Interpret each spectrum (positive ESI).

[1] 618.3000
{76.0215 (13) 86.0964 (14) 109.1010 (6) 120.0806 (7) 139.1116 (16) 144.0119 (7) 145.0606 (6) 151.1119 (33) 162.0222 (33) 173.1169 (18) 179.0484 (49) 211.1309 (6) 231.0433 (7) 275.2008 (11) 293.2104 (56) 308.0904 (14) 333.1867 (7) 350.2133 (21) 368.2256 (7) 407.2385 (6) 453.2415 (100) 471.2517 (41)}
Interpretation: Ion C28H48N3O10S+, likely [M+H]+ of C28H47N3O10S; structure open. RT 3.6 min.
Ranked candidates for C28H47N3O10S [M+H]+: 0.11 CCCCCC(O)C(C=CC(=O)CCCCCCCC(=O)O)SCC(NC(=O)CCC(N)C(=O)O)C(=O)NCC(=O)O (in silico); 0.89 none of these
Peak assignments: m/z 350.2133 C20H32NO2S+; m/z 293.2104 C18H29O3+; m/z 275.2008 C18H27O2+; m/z 173.1169 C9H17O3+; m/z 162.0222 C5H8NO3S+; m/z 151.1119 C10H15O+; m/z 145.0606 C5H9N2O3+; m/z 144.0119 C5H6NO2S+; m/z 139.1116 C9H15O+; m/z 120.0806 C8H10N+; m/z 109.1010 C8H13+; m/z 86.0964 C5H12N+; m/z 76.0215 C2H6NS+

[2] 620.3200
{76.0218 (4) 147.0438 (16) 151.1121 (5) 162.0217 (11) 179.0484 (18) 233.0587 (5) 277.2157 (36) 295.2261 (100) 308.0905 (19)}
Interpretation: Ion formula probably C28H50N3O10S+. Likely class: Carboxylic acids and derivatives. RT 3.7 min.
Peak assignments: m/z 295.2261 C18H31O3+; m/z 277.2157 C18H29O2+; m/z 162.0217 C5H8NO3S+; m/z 151.1121 C10H15O+; m/z 147.0438 C9H7O2+; m/z 76.0218 C2H6NS+

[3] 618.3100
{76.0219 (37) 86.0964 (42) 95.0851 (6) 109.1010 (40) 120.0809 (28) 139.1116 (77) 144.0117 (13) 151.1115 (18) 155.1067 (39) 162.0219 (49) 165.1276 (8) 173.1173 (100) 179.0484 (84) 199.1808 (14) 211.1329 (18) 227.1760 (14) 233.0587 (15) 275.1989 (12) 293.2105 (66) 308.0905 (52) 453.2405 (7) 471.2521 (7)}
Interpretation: Fragments with one fitting formula: 120.0809 C8H10N+, 109.1010 C8H13+, 95.0851 C7H11+, 86.0964 C5H12N+. Possible markers: 120.0809 (phenylalanine immonium), 86.0964 (leucine or isoleucine immonium). No confident formula. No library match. RT 3.7 min.

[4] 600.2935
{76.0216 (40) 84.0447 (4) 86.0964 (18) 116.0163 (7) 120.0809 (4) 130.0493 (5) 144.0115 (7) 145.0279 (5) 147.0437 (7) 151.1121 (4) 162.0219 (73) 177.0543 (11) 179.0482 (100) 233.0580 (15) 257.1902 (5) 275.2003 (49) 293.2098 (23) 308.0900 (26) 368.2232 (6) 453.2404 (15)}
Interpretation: Ion formula probably C28H46N3O9S+. RT 3.7 min.
Peak assignments: m/z 293.2098 C18H29O3+; m/z 275.2003 C18H27O2+; m/z 257.1902 C18H25O+; m/z 177.0543 C10H9O3+; m/z 162.0219 C5H8NO3S+; m/z 151.1121 C10H15O+; m/z 147.0437 C9H7O2+; m/z 145.0279 C9H5O2+; m/z 144.0115 C5H6NO2S+; m/z 130.0493 C5H8NO3+; m/z 120.0809 C8H10N+; m/z 116.0163 C4H6NOS+; m/z 86.0964 C5H12N+; m/z 84.0447 C4H6NO+; m/z 76.0216 C2H6NS+

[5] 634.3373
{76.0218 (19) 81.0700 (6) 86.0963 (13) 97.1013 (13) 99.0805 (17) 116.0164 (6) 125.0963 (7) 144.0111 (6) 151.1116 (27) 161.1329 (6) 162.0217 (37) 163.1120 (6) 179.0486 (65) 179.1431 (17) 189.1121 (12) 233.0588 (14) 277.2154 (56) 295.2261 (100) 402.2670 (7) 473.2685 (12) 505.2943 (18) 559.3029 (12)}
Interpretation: Ion C29H52N3O10S+, likely [M+H]+ of C29H51N3O10S; structure open. Likely class: Carboxylic acids and derivatives. A better scan would help confirm this. RT 3.8 min.
Ranked candidates for C29H51N3O10S [M+H]+: 0.11 CCCCCC(O)C(CC(=O)CCCCCCCCC(=O)OC)SCC(NC(=O)CCC(N)C(=O)O)C(=O)NCC(=O)O (in silico); 0.04 CCCCCC(=O)CC(SCC(NC(=O)CCC(N)C(=O)O)C(=O)NCC(=O)O)C(O)CCCCCCCCC(=O)OC (in silico); 0.85 none of these
Peak assignments: m/z 559.3029 C27H47N2O8S+ (loss of C2H5NO2); m/z 505.2943 C24H45N2O7S+; m/z 402.2670 C21H40NO4S+; m/z 295.2261 C18H31O3+; m/z 277.2154 C18H29O2+; m/z 189.1121 C9H17O4+; m/z 179.1431 C12H19O+; m/z 163.1120 C11H15O+; m/z 162.0217 C5H8NO3S+; m/z 161.1329 C12H17+; m/z 151.1116 C10H15O+; m/z 144.0111 C5H6NO2S+; m/z 125.0963 C8H13O+; m/z 116.0164 C4H6NOS+; m/z 99.0805 C6H11O+; m/z 97.1013 C7H13+; m/z 86.0963 C5H12N+; m/z 81.0700 C6H9+; m/z 76.0218 C2H6NS+

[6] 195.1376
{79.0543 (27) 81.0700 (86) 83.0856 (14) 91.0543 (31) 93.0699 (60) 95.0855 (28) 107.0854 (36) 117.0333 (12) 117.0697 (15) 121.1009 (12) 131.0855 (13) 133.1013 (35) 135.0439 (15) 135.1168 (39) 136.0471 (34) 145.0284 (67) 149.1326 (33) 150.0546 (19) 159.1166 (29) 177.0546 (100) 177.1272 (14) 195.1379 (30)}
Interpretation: The ion is C12H19O2+. RT 3.8 min.
Peak assignments: m/z 195.1379 C12H19O2+ (precursor); m/z 177.1272 C12H17O+ (loss of H2O); m/z 159.1166 C12H15+ (loss of 2 H2O); m/z 149.1326 C11H17+ (loss of CH2O2); m/z 135.1168 C10H15+ (loss of C2H4O2); m/z 133.1013 C10H13+ (loss of C2H6O2); m/z 131.0855 C10H11+ (loss of C2H8O2); m/z 121.1009 C9H13+ (loss of C3H6O2); m/z 117.0697 C9H9+ (loss of C3H10O2); m/z 107.0854 C8H11+ (loss of C4H8O2); m/z 95.0855 C7H11+; m/z 93.0699 C7H9+; m/z 91.0543 C7H7+; m/z 83.0856 C6H11+; m/z 81.0700 C6H9+; m/z 79.0543 C6H7+

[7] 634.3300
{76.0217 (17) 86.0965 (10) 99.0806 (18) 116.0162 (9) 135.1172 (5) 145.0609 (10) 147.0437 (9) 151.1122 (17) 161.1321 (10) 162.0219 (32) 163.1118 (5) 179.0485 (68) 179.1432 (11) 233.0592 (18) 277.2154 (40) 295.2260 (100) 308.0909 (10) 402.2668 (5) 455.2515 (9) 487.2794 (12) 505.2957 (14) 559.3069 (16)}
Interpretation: Fragments with one fitting formula: 161.1321 C12H17+, 151.1122 C10H15O+, 135.1172 C10H15+, 86.0965 C5H12N+. No confident formula. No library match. RT 3.9 min.

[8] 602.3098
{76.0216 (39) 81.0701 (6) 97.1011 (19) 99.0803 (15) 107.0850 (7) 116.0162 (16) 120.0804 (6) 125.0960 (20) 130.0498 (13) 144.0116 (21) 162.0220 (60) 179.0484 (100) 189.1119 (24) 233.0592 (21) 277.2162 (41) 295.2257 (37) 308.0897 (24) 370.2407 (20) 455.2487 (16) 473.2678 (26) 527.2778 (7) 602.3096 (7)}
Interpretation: Ion C28H48N3O9S+, likely [M+H]+ of C28H47N3O9S; structure open. Likely class: Carboxylic acids and derivatives. RT 3.9 min.
Ranked candidates for C28H47N3O9S [M+H]+: 0.06 CCCCCC(=O)CC(C=CCCCCCCCC(=O)O)SCC(NC(=O)CCC(N)C(=O)O)C(=O)NCC(=O)O (in silico); 0.06 CCCCCC=CC(CC(=O)CCCCCCCC(=O)O)SCC(NC(=O)CCC(N)C(=O)O)C(=O)NCC(=O)O (in silico); 0.88 none of these
Peak assignments: m/z 602.3096 C28H48N3O9S+ (precursor); m/z 527.2778 C26H43N2O7S+ (loss of C2H5NO2); m/z 473.2678 C23H41N2O6S+; m/z 295.2257 C18H31O3+; m/z 277.2162 C18H29O2+; m/z 189.1119 C9H17O4+; m/z 162.0220 C5H8NO3S+; m/z 144.0116 C5H6NO2S+; m/z 130.0498 C5H8NO3+; m/z 125.0960 C8H13O+; m/z 120.0804 C8H10N+; m/z 116.0162 C4H6NOS+; m/z 107.0850 C8H11+; m/z 99.0803 C6H11O+; m/z 97.1011 C7H13+; m/z 81.0701 C6H9+; m/z 76.0216 C2H6NS+

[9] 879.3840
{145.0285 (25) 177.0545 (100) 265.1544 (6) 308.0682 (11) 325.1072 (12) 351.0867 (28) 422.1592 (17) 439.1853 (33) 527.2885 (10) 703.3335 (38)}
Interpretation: Ion C48H55N4O12+, likely [M+H]+ of C48H54N4O12; structure open. A better scan would help confirm this. RT 3.9 min.
Peak assignments: m/z 422.1592 C24H24NO6+; m/z 265.1544 C14H21N2O3+; m/z 177.0545 C10H9O3+; m/z 145.0285 C9H5O2+

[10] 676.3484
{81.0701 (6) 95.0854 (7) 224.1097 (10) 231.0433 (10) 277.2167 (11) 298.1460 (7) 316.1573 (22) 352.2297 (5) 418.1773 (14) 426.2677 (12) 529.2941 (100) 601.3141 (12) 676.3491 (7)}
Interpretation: Precursor loses C2H5NO2 to 601.3141. Fragments with one fitting formula: 95.0854 C7H11+, 81.0701 C6H9+. No confident formula. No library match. RT 3.9 min.

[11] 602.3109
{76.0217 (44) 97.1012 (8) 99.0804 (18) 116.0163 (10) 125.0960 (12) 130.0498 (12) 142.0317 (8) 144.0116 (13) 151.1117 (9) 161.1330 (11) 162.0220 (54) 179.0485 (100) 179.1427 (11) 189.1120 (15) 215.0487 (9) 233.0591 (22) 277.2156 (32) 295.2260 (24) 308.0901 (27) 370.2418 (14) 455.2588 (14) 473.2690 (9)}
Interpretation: Ion C28H48N3O9S+, likely [M+H]+ of C28H47N3O9S; structure open. Likely class: Carboxylic acids and derivatives. RT 4.0 min.
Ranked candidates for C28H47N3O9S [M+H]+: 0.06 CCCCCC(=O)CC(C=CCCCCCCCC(=O)O)SCC(NC(=O)CCC(N)C(=O)O)C(=O)NCC(=O)O (in silico); 0.06 CCCCCC=CC(CC(=O)CCCCCCCC(=O)O)SCC(NC(=O)CCC(N)C(=O)O)C(=O)NCC(=O)O (in silico); 0.88 none of these
Peak assignments: m/z 473.2690 C23H41N2O6S+; m/z 455.2588 C23H39N2O5S+; m/z 295.2260 C18H31O3+; m/z 277.2156 C18H29O2+; m/z 189.1120 C9H17O4+; m/z 179.1427 C12H19O+; m/z 162.0220 C5H8NO3S+; m/z 161.1330 C12H17+; m/z 151.1117 C10H15O+; m/z 144.0116 C5H6NO2S+; m/z 142.0317 C6H8NOS+; m/z 130.0498 C5H8NO3+; m/z 125.0960 C8H13O+; m/z 116.0163 C4H6NOS+; m/z 99.0804 C6H11O+; m/z 97.1012 C7H13+; m/z 76.0217 C2H6NS+

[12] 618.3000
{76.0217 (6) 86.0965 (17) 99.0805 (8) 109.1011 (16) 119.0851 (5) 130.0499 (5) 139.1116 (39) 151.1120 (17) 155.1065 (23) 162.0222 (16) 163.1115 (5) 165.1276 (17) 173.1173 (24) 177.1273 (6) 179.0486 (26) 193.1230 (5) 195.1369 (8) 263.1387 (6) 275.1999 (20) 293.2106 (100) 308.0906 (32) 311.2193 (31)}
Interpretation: Ion formula probably C28H48N3O10S+. A better scan would help confirm this. RT 4.0 min.
Peak assignments: m/z 293.2106 C18H29O3+; m/z 275.1999 C18H27O2+; m/z 263.1387 C14H19N2O3+; m/z 195.1369 C12H19O2+; m/z 193.1230 C12H17O2+; m/z 177.1273 C12H17O+; m/z 173.1173 C9H17O3+; m/z 165.1276 C11H17O+; m/z 163.1115 C11H15O+; m/z 162.0222 C5H8NO3S+; m/z 155.1065 C9H15O2+; m/z 151.1120 C10H15O+; m/z 139.1116 C9H15O+; m/z 130.0499 C5H8NO3+; m/z 119.0851 C9H11+; m/z 109.1011 C8H13+; m/z 99.0805 C6H11O+; m/z 86.0965 C5H12N+; m/z 76.0217 C2H6NS+

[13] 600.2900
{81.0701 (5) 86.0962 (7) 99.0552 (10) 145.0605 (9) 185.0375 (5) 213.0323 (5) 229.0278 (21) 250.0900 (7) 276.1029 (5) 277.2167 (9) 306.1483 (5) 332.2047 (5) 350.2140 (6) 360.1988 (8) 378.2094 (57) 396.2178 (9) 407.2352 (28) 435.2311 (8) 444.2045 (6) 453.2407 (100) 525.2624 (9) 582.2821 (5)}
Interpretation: Fragments with one fitting formula: 145.0605 C5H9N2O3+, 99.0552 C4H7N2O+, 86.0962 C5H12N+, 81.0701 C6H9+. No confident formula. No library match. RT 4.0 min.

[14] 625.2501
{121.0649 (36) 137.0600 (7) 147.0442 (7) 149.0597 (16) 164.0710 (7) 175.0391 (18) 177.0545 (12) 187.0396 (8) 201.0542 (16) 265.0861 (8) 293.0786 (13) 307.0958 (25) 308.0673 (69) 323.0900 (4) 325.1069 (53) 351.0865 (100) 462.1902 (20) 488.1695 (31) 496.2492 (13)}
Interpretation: Likely Grossamide or its isomer, COc1cc(C2Oc3c(OC)cc(C=CC(=O)NCCc4ccc(O)cc4)cc3C2C(=O)NCCc2ccc(O)cc2)ccc1O or a close isomer (C36H36N2O8, [M+H]+). Likely class: 2-arylbenzofuran flavonoids. RT 4.0 min.
Ranked candidates for C36H36N2O8 [M+H]+: 0.36 Grossamide or its isomer, COc1cc(C2Oc3c(OC)cc(C=CC(=O)NCCc4ccc(O)cc4)cc3C2C(=O)NCCc2ccc(O)cc2)ccc1O; 0.05 COc1cc(C=C(C(=O)NCCc2ccc(O)cc2)C(=Cc2ccc(O)c(OC)c2)C(=O)NCCc2ccc(O)cc2)ccc1O; 0.03 COc1cc(O)cc(C2Oc3c(OC)cc(C=CC(=O)NCCc4ccc(O)cc4)cc3C2C(=O)NCCc2ccc(O)cc2)c1; 0.56 none of these
Peak assignments: m/z 496.2492 C32H34NO4+; m/z 488.1695 C28H26NO7+; m/z 462.1902 C27H28NO6+; m/z 351.0865 C20H15O6+; m/z 325.1069 C19H17O5+; m/z 323.0900 C19H15O5+; m/z 308.0673 C18H12O5+•; m/z 307.0958 C19H15O4+; m/z 265.0861 C17H13O3+; m/z 201.0542 C12H9O3+; m/z 187.0396 C11H7O3+; m/z 177.0545 C10H9O3+; m/z 175.0391 C10H7O3+; m/z 164.0710 C9H10NO2+; m/z 149.0597 C9H9O2+; m/z 147.0442 C9H7O2+; m/z 137.0600 C8H9O2+; m/z 121.0649 C8H9O+

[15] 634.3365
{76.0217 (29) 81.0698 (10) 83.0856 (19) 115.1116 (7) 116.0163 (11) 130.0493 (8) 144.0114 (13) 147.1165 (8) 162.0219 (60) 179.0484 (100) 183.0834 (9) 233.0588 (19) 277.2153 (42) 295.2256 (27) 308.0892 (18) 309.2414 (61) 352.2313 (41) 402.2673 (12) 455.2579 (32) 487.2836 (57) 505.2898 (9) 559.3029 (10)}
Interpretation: Ion formula probably C29H52N3O10S+. RT 4.1 min.
Ranked candidates for C29H51N3O10S [M+H]+: 0.08 CCCCCC(O)C(CC(=O)CCCCCCCCC(=O)OC)SCC(NC(=O)CCC(N)C(=O)O)C(=O)NCC(=O)O (in silico); 0.04 CCCCCCC(=O)CC(SCC(NC(=O)CCC(N)C(=O)O)C(=O)NCC(=O)O)C(O)CCCCCCCC(=O)OC (in silico); 0.88 none of these
Peak assignments: m/z 559.3029 C27H47N2O8S+ (loss of C2H5NO2); m/z 505.2898 C27H41N2O7+; m/z 402.2673 C21H40NO4S+; m/z 309.2414 C19H33O3+; m/z 295.2256 C18H31O3+; m/z 277.2153 C18H29O2+; m/z 183.0834 C10H15OS+; m/z 162.0219 C5H8NO3S+; m/z 147.1165 C11H15+; m/z 144.0114 C5H6NO2S+; m/z 130.0493 C5H8NO3+; m/z 116.0163 C4H6NOS+; m/z 115.1116 C7H15O+; m/z 83.0856 C6H11+; m/z 81.0698 C6H9+; m/z 76.0217 C2H6NS+

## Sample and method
Source: Zea mays, Bacillus subtilis
MS platform: Q-Exactive
Preparation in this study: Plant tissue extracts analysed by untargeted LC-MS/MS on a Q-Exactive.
Material: seed
Time: time point T3
Study: Corn Time Laps II
Accession: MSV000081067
